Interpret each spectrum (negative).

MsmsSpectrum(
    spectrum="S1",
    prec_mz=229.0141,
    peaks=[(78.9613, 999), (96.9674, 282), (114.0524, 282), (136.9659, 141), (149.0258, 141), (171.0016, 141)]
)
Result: Ion formula C5H10O8P-; adduct and structure open. This scan alone may not settle the call. Much of the strong signal is not assigned to this ion. Observed at 6.8 min.

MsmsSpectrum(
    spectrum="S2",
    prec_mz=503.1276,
    peaks=[(78.9601, 57, "O3P-"), (282.0396, 213, "C8H13NO8P-"), (282.0585, 29, "C5H17NO10P-"), (283.0458, 29), (300.0498, 86, "C8H15NO9P-"), (335.0670, 86, "C11H16N2O8P-"), (345.0165, 29, "C4H14N2O14P-"), (441.2488, 29), (444.0691, 86), (459.2656, 29), (473.2769, 29), (501.5408, 29), (501.5943, 29), (503.1313, 999, "C16H28N2O14P- precursor")]
)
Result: Likely formula C16H29N2O14P ([M-H]-, ion C16H28N2O14P-). This scan alone may not settle the call. Observed at 6.8 min.
Candidates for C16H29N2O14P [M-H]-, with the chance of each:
- 16% CC(=O)NC1C(OP(=O)(O)OC2OC(CO)C(O)C(O)C2NC(C)=O)OC(CO)C(O)C1O
- 12% diacetylchitobiose-6'-phosphate, CC(=O)NC1C(O)OC(CO)C(OC2OC(COP(=O)(O)O)C(O)C(O)C2NC(C)=O)C1O
- 10% alpha-ManpAc-(1-P-6)-ManpAc, CC(=O)NC1C(O)OC(COP(=O)(O)OC2OC(CO)C(O)C(O)C2NC(C)=O)C(O)C1O
- 6% CC(=O)NC1C(O)OC(COC2OC(CO)C(OP(=O)(O)O)C(O)C2NC(C)=O)C(O)C1O
- 3% CC(=O)OCC1OC(OCC2OC(O)C(N)C(O)C2OC(C)=O)C(N)C(O)C1OP(=O)(O)O
- 53% not listed

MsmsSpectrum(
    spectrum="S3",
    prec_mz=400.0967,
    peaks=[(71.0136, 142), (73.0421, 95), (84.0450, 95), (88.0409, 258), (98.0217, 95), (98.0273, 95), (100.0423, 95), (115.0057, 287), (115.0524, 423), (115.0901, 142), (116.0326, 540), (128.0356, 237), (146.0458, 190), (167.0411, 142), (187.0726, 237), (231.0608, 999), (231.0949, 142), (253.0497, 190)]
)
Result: By mass alone: 88.0409 C3H6NO2-, 73.0421 C2H5N2O-, 71.0136 C3H3O2-. Observed at 6.7 min.

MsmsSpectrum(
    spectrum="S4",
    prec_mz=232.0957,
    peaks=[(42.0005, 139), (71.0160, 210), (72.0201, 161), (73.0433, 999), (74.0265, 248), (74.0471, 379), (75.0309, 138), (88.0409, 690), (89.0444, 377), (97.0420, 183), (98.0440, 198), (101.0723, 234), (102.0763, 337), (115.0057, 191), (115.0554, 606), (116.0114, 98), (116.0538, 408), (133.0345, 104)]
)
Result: By mass alone: 115.0554 C9H7-, 101.0723 C4H9N2O-, 97.0420 C4H5N2O-, 88.0409 C3H6NO2-. Observed at 6.7 min.

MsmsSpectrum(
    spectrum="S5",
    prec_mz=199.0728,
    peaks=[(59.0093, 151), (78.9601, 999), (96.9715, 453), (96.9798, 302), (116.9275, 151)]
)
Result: Reads as inorganic or metal-containing ion. The spectrum may be mixed. Observed at 6.8 min.

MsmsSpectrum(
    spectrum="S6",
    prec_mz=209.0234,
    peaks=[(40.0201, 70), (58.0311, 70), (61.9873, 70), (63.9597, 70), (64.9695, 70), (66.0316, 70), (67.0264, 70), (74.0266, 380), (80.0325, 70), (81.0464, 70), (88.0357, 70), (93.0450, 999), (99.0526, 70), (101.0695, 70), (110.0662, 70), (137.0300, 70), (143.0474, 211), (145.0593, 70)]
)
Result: By mass alone: 81.0464 C4H5N2-, 58.0311 C2H4NO-, 40.0201 C2H2N-. Observed at 6.8 min.

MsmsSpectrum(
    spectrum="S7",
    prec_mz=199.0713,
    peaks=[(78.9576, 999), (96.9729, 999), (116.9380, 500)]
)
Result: Ion formula probably C8H11N2O4-. May be an in-source fragment. Much of the strong signal is not assigned to this ion. The spectrum may be mixed. Observed at 6.8 min.

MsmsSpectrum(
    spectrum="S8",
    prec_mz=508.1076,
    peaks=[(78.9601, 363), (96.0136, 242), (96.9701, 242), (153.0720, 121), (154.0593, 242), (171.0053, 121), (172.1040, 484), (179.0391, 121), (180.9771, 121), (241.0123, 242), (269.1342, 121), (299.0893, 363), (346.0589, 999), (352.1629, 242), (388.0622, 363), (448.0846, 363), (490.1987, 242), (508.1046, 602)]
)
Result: Losses from the precursor: C2H4O2 to 448.0846. Observed at 6.8 min.

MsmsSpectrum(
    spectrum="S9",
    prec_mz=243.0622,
    peaks=[(42.0005, 67), (59.0093, 33), (67.0264, 33), (71.0172, 202), (72.0428, 33), (78.9588, 33), (82.0297, 166, "C4H4NO-"), (84.0463, 67, "C4H6NO-"), (88.0383, 100), (99.0567, 100, "C4H7N2O-"), (109.0411, 616, "C5H5N2O-"), (112.0385, 33), (115.0027, 166, "C4H3O4-"), (127.0518, 999, "C5H7N2O2-"), (128.0372, 193), (154.0662, 67), (155.0777, 67), (199.0690, 67)]
)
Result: [M-H]- of C9H12N2O6; a weak lead is PyroGlu-Asp, O=C(O)CC(NC(=O)C1CCC(=O)N1)C(=O)O or something close to it. Observed at 6.8 min.
Candidates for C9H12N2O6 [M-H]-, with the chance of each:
- 65% PyroGlu-Asp, O=C(O)CC(NC(=O)C1CCC(=O)N1)C(=O)O
- 35% not listed

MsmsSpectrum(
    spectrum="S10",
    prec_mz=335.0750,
    peaks=[(78.9588, 539, "O3P-"), (88.0436, 16), (96.9701, 39), (152.9971, 211, "C3H6O5P-"), (171.0071, 999, "C3H8O6P-"), (243.0299, 197), (261.0379, 16), (335.0747, 157, "C9H20O11P- precursor")]
)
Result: Likely formula C9H21O11P ([M-H]-, ion C9H20O11P-). Observed at 6.8 min.
Candidates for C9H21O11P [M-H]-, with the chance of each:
- 16% O=P(O)(OCC(O)CO)OCC(O)C(O)C(O)C(O)CO (in silico)
- 84% not listed

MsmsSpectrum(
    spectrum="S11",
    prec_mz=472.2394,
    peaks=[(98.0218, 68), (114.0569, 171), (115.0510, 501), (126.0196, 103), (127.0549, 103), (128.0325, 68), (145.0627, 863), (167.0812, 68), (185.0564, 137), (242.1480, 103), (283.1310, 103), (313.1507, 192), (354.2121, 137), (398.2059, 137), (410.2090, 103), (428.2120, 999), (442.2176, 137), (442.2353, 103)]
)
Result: By mass alone: 126.0196 C5H4NO3-, 114.0569 C5H8NO2-. Observed at 6.8 min.

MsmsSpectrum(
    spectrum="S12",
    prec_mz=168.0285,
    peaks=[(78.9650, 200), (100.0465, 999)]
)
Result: Ion formula C5H7NNaO4-; adduct and structure open. This ion alone may not settle the call. Much of the strong signal is not assigned to this ion. Observed at 6.7 min.

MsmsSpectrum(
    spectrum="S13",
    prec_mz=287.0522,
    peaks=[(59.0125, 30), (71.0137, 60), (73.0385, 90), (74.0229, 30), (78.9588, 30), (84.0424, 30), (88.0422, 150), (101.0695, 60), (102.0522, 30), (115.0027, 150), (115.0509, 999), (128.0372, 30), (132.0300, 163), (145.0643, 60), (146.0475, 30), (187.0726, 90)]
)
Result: Ion formula probably C8H16O9P-. This ion alone may not settle the call. Much of the strong signal is not assigned to this ion. Observed at 6.8 min.

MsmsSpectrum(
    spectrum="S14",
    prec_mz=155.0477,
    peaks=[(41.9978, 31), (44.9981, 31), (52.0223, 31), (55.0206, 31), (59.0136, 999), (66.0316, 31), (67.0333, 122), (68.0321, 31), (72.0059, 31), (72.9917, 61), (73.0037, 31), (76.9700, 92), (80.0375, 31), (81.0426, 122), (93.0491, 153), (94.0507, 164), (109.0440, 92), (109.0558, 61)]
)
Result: Formula candidates: C6H7N2O3- 0.27; C4H12O4P- 0.25. By mass alone: 59.0136 C2H3O2-. Observed at 6.8 min.

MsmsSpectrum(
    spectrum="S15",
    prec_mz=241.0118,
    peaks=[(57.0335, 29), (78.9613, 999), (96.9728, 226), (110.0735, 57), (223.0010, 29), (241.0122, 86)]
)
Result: Ion formula C6H10O8P-; adduct and structure open. This scan alone may not settle the call. Much of the strong signal is not assigned to this ion. Observed at 6.7 min.

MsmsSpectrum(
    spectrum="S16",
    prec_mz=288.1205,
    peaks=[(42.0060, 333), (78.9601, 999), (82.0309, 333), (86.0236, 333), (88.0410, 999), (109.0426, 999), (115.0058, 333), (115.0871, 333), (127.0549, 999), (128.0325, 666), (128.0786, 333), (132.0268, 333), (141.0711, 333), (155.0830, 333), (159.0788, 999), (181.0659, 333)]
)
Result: Ion formula probably C11H18N3O6-. Observed at 6.8 min.

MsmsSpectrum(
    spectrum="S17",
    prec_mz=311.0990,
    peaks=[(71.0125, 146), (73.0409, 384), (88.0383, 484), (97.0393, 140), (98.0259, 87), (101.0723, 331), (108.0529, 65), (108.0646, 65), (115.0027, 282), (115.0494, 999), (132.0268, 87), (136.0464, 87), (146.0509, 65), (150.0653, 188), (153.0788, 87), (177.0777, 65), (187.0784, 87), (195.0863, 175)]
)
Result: By mass alone: 115.0027 C4H3O4-, 101.0723 C4H9N2O-, 98.0259 C4H4NO2-, 73.0409 C2H5N2O-, 71.0125 C3H3O2-. Observed at 6.7 min.

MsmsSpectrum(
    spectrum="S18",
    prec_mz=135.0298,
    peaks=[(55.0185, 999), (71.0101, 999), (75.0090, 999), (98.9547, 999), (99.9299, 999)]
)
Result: Ion formula C4H7O5-; adduct and structure open. Much of the strong signal is not assigned to this ion. Observed at 6.8 min.

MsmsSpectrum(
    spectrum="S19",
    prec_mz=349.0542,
    peaks=[(78.9601, 400, "O3P-"), (96.9646, 200), (99.0008, 200), (102.0551, 200), (134.0397, 200), (146.0374, 200), (152.9955, 200, "C3H6O5P-"), (154.0610, 400), (171.0053, 999, "C3H8O6P-"), (179.0428, 200)]
)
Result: Ion formula probably C9H18O12P-. This scan alone may not settle the call. Observed at 6.8 min.

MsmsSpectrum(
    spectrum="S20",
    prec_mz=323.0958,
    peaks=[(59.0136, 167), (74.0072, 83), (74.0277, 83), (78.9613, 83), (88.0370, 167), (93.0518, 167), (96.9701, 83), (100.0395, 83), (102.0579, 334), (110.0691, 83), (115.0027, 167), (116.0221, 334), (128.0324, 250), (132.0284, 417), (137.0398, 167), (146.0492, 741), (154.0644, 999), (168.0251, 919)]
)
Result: By mass alone: 115.0027 C4H3O4-, 59.0136 C2H3O2-. Observed at 6.8 min.

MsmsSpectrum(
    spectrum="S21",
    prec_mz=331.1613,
    peaks=[(41.9978, 58, "CNO-"), (58.0300, 77, "C2H4NO-"), (78.9588, 495), (87.0588, 77), (96.9770, 58), (128.0308, 77), (145.0999, 522), (146.0476, 141), (152.9989, 305), (154.0627, 167, "C6H8N3O2-"), (155.0479, 96), (158.1337, 197), (171.0052, 626, "C5H3N2O5-"), (202.1237, 206), (215.1502, 999, "C9H19N4O2-"), (257.1635, 77), (283.1428, 77, "C12H19N4O4- loss of CH4O2"), (301.1485, 368)]
)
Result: Likely formula C13H24N4O6 ([M-H]-, ion C13H23N4O6-). Likely class: Polypeptides. Observed at 6.7 min.
Candidates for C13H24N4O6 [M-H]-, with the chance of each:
- 5% CC(=O)NCC(=O)NC(CO)C(=O)NC(CCCCN)C(=O)O (in silico)
- 5% CC(=O)NC(CO)C(=O)NCC(=O)NC(CCCCN)C(=O)O (in silico)
- 90% not listed

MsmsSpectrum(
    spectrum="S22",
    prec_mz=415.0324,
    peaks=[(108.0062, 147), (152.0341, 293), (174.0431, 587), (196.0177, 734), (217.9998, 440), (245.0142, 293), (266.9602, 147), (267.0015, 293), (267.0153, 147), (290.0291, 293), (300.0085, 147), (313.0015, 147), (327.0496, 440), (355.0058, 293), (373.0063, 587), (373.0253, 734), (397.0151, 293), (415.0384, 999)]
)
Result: No annotation. Observed at 6.7 min.

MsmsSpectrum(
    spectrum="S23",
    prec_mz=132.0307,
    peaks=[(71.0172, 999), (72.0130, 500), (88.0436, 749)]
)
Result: Ion formula C4H6NO4-; adduct and structure open. This scan alone may not settle the call. Much of the strong signal is not assigned to this ion. Observed at 6.8 min.

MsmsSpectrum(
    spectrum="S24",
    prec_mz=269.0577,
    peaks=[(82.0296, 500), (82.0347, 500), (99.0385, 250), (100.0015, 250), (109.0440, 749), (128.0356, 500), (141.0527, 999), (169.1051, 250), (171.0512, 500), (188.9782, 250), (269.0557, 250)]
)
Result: Formula candidates: C9H12F3N2O2S- 0.17. Observed at 6.7 min.

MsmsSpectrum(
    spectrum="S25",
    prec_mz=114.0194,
    peaks=[(41.9950, 500), (71.0148, 999, "C3H3O2- loss of HNCO")]
)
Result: Ion formula C4H4NO3-; adduct and structure open. This scan alone may not settle the call. Observed at 6.7 min.

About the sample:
Organism: Homo sapiens
Mass spectrometer: ABI Sciex 6600 TripleTOF
Study design: Untargeted metabolomics of wild-type and circLARP2-deficient (CRISPR knockout) PLC hepatocellular carcinoma cells. The study asks how loss of this circular RNA changes cellular metabolism and lipid content.
Material: Cultured cells
Strain: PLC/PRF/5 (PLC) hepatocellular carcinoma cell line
Genotype: wild type
Sample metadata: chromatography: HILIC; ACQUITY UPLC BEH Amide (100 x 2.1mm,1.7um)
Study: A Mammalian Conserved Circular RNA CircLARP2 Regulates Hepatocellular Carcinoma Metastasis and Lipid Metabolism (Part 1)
